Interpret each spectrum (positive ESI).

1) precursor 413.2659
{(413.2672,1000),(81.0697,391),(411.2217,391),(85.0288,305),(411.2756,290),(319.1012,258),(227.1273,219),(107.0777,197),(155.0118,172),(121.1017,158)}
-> Tentative composition C24H38NaO4+. Another ion of the same compound would help confirm this. Eluted at 256 s.

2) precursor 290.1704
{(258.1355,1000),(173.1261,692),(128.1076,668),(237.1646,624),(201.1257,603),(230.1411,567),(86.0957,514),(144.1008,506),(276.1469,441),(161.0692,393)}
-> Unknown. Eluted at 47 s.

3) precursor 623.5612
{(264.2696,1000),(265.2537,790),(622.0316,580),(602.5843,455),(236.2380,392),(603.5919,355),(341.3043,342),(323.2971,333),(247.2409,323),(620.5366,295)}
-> C39H75O5+; most likely C39H74O5 as [M+H]+. No structure assigned. Some main peaks are unassigned, so the spectrum may be mixed. Eluted at 533 s.

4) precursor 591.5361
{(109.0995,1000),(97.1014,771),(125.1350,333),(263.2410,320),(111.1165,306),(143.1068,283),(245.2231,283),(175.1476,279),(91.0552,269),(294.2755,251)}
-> Tentative composition C38H71O4+. Some main peaks are unassigned, so the spectrum may be mixed. Eluted at 463 s.

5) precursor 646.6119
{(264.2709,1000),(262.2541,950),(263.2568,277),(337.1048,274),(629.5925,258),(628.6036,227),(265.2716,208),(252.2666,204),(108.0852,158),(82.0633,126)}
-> The ion is C42H80NO3+. A better scan would help confirm this. Eluted at 539 s.

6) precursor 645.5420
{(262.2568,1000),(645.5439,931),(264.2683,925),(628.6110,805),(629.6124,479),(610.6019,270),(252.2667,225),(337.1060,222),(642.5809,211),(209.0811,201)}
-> Tentative composition C39H74NaO5+. Another ion of the same compound would help confirm this. Some main peaks are unassigned, so the spectrum may be mixed. Eluted at 537 s.

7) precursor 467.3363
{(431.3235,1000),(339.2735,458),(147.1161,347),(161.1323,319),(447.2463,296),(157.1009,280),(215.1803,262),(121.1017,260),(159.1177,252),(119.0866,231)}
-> The ion is C27H47O6+. A better scan would help confirm this. Eluted at 254 s.

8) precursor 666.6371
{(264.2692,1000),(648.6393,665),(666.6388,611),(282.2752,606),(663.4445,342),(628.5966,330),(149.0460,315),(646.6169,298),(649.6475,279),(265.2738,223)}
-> Fragments with one fitting formula: 149.0460 C6H5N4O+. Eluted at 578 s.

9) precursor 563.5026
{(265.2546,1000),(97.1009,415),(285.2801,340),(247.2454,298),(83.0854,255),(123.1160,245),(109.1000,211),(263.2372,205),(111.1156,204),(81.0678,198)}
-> Tentative composition C36H67O4+. A better scan would help confirm this. Eluted at 590 s.

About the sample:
Species: Homo sapiens
MS platform: maXis
Preparation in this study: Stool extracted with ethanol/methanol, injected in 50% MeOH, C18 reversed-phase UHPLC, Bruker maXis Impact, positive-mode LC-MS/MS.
Extract: ethanol extraction
Clinical group: rotavirus vaccine non-responder
Recent antibiotic use: <6 months
Material: stool
Study: CMI - UVA Fecal Metabolomics 10.11.2018
Tags: CMI, GNPS, Fecal, Metabolomics
